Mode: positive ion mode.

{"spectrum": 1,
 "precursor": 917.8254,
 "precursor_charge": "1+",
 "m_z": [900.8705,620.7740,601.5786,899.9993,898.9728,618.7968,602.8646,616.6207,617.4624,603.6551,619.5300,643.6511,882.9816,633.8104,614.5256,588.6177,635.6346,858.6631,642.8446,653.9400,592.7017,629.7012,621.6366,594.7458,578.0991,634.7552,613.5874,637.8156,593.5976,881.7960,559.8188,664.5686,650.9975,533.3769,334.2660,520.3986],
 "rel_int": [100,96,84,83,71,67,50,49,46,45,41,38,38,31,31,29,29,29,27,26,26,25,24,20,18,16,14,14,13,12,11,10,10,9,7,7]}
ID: Ion formula probably C57H109N2O6+. This scan alone may not settle the call. Retention time: 28.1 min.

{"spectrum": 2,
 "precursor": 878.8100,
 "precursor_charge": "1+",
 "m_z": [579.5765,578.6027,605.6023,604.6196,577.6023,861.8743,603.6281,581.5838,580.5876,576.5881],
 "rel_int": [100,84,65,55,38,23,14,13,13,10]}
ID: Ion formula probably C55H106NO6+. What was isolated is the M+2 isotope of that ion. Retention time: 28.2 min.

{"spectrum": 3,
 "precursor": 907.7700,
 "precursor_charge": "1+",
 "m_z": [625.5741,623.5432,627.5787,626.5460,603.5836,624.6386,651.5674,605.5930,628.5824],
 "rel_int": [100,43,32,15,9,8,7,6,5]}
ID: Likely formula C57H104O6 ([M+Na]+, ion C57H104NaO6+). Likely class: Glycerolipids. This scan alone may not settle the call. Retention time: 28.3 min.
Fragment ions: 651.5674 C42H76NaO3+; 625.5741 C39H77O5+

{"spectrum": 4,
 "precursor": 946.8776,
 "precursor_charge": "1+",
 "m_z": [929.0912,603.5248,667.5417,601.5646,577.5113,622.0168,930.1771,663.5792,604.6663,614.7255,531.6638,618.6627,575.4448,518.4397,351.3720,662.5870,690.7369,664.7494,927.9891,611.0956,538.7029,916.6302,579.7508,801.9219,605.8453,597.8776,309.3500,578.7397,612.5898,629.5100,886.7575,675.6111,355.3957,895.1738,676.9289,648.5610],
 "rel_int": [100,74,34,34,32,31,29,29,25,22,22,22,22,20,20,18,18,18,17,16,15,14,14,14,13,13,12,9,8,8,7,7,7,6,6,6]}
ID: Ion formula probably C60H116NO6+. Retention time: 28.2 min.

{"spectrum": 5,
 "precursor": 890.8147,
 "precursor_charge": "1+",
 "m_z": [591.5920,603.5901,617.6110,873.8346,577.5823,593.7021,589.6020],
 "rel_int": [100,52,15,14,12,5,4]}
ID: Ion formula C56H108NO6+; adduct and structure open. Likely class: Glycerolipids. This scan alone may not settle the call. Retention time: 28.3 min.

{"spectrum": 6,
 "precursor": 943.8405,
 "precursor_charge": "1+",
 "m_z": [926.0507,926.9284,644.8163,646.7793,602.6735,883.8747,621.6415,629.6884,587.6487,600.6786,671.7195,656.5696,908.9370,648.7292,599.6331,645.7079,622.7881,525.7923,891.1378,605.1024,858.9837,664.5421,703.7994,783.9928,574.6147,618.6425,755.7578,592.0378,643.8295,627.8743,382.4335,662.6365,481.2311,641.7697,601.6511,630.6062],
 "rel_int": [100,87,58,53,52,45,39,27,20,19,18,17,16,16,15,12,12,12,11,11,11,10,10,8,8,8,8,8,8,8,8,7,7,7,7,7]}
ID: Ion formula probably C59H111N2O6+. Another ion of the same compound would help confirm this. Retention time: 28.3 min.

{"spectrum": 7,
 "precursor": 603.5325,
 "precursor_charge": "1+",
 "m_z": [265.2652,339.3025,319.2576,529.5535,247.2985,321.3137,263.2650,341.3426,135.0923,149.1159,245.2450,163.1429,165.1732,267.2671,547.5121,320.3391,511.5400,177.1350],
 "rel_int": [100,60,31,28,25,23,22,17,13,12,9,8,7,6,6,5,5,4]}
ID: Ion formula C39H71O4+; adduct and structure open. This scan alone may not settle the call. Some main peaks are unassigned, so the spectrum may be mixed. Retention time: 28.3 min.

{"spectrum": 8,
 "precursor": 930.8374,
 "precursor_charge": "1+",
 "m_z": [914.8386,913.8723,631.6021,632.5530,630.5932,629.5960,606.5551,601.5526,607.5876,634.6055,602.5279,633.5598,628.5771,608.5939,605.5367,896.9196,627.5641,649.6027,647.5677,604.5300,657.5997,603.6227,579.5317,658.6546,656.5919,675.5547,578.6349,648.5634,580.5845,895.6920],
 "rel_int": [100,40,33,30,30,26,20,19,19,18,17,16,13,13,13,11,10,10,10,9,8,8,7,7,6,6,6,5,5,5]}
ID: Ion formula C59H110NO6+; adduct and structure open. What was isolated is the M+2 isotope of that ion. Retention time: 28.4 min.

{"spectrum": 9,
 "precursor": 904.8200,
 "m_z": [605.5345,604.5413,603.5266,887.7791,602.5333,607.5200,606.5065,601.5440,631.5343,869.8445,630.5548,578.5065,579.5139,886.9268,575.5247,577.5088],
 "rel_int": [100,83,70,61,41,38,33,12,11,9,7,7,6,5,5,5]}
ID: Ion formula probably C57H108NO6+. What was isolated is the M+2 isotope of that ion. Retention time: 28.3 min.

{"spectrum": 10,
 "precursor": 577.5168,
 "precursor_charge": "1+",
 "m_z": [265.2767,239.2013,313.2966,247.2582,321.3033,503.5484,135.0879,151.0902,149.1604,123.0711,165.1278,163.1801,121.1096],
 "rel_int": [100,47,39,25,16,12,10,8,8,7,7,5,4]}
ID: Ion formula C37H69O4+; adduct and structure open. This scan alone may not settle the call. Retention time: 28.3 min.

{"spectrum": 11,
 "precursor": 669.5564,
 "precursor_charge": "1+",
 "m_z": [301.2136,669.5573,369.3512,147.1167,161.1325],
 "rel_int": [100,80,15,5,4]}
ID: A weak lead: CE 18:3, C45H74O2, [M+Na]+. Retention time: 28.0 min.
Fragment ions: 669.5573 precursor; 369.3512 C27H45+; 301.2136 C18H30NaO2+; 161.1325 C12H17+; 147.1167 C11H15+

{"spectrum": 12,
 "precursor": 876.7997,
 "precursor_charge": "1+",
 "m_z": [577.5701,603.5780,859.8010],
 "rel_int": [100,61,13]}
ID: Ion formula C55H106NO6+; adduct and structure open. This scan alone may not settle the call. Some main peaks are unassigned, so the spectrum may be mixed. Retention time: 28.1 min.

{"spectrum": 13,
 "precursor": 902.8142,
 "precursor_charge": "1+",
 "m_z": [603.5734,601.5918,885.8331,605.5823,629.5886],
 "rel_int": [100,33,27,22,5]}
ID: Ion formula C57H108NO6+; adduct and structure open. Retention time: 28.2 min.

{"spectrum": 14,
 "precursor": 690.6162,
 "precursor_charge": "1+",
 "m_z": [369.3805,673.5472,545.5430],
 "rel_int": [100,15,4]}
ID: Ion formula probably C47H80NO2+. This scan alone may not settle the call. Some main peaks are unassigned, so the spectrum may be mixed. Retention time: 28.3 min.

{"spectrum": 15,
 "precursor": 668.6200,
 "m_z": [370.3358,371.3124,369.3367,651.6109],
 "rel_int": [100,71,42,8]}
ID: Ion formula probably C41H82NO5+. This scan alone may not settle the call. Retention time: 28.4 min.

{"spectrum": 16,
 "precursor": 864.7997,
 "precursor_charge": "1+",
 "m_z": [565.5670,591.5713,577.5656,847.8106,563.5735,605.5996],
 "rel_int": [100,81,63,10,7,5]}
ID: Ion formula probably C54H106NO6+. This scan alone may not settle the call. Retention time: 28.3 min.

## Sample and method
Mass spectrometer: LTQ Velos ETD
Study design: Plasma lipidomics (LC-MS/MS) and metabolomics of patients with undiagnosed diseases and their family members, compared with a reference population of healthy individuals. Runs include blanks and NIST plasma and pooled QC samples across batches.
Run type: pooled QC
Method: LC-MS/MS lipidomics, positive mode
Study: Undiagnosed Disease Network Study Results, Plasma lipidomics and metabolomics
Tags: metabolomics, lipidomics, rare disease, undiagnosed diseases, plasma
